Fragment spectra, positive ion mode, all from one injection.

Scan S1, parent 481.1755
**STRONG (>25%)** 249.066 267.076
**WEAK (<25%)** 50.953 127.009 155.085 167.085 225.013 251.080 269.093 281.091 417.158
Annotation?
C29H25N2O5+; most likely C29H24N2O5 as [M+H]+. No structure assigned. Likely class: Diazanaphthalenes. tR 5.6 min.
Fragment ions: 417.158 = C25H23NO5+• | 281.091 = C16H13N2O3+ | 269.093 = C15H13N2O3+ | 267.076 = C15H11N2O3+ | 249.066 = C15H9N2O2+ | 167.085 = C13H11+ | 155.085 = C12H11+

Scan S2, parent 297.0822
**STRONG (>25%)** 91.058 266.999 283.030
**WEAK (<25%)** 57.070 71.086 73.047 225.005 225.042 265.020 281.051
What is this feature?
Reads as iron adduct ion (FeC10H25O4S+). tR 5.6 min.

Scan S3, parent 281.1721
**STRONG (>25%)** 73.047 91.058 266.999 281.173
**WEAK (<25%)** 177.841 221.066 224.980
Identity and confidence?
Likely siloxane background ion. tR 5.6 min.

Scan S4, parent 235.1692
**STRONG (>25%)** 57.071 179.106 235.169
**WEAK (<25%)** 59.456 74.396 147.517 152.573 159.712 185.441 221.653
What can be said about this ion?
[M+H]+ of C15H22O2; probably 3,5-Ditert-butyl-4-hydroxybenzaldehyde, CC(C)(C)c1cc(C=O)cc(C(C)(C)C)c1O or a near isomer. tR 5.4 min.
Fragment ions: 235.169 = C15H23O2+ (precursor) | 179.106 = C11H15O2+ | 57.071 = C4H9+
Ranked candidates for C15H22O2 [M+H]+: 3,5-Ditert-butyl-4-hydroxybenzaldehyde, CC(C)(C)c1cc(C=O)cc(C(C)(C)C)c1O (0.37) | 3,5-Di-tert-butylsalicylaldehyde, CC(C)(C)c1cc(C=O)c(O)c(C(C)(C)C)c1 (0.18) | none of these (0.45)

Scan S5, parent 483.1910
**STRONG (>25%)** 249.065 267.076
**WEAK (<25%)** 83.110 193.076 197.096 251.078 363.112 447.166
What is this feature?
Ion formula probably C29H27N2O5+. Another ion of the same compound would help confirm this. tR 5.6 min.
Fragment ions: 363.112 = C24H15N2O2+ | 267.076 = C15H11N2O3+ | 249.065 = C15H9N2O2+ | 197.096 = C14H13O+ | 193.076 = C13H9N2+

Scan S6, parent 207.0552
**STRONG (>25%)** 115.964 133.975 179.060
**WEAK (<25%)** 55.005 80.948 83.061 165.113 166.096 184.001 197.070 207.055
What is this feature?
[M+H-H2O]+ of C13H8N2O2; probably phenazine-1-carboxylic acid, O=C(O)c1cccc2nc3ccccc3nc12 or a near isomer. tR 5.5 min.

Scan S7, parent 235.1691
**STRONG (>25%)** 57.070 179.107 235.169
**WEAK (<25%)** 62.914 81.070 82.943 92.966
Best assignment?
[M+H]+ of C15H22O2, probably 3,5-Ditert-butyl-4-hydroxybenzaldehyde, CC(C)(C)c1cc(C=O)cc(C(C)(C)C)c1O. tR 5.7 min.
Fragment ions: 235.169 = C15H23O2+ (precursor) | 179.107 = C11H15O2+ (*c1cc(C=O)cc(C(C)(C)C)c1O) | 81.070 = C6H9+ | 57.070 = C4H9+ (*C(C)(C)C)
Ranked candidates for C15H22O2 [M+H]+: 3,5-Ditert-butyl-4-hydroxybenzaldehyde, CC(C)(C)c1cc(C=O)cc(C(C)(C)C)c1O (0.74) | 3,5-Di-tert-butylsalicylaldehyde, CC(C)(C)c1cc(C=O)c(O)c(C(C)(C)C)c1 (0.06) | none of these (0.20)

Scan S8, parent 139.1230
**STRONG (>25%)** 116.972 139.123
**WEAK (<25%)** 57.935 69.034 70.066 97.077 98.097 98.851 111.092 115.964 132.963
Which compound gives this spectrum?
Ion formula probably C8H15N2+. tR 5.5 min.

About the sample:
MS platform: Q Exactive HF
Run details: run type: blank
Study: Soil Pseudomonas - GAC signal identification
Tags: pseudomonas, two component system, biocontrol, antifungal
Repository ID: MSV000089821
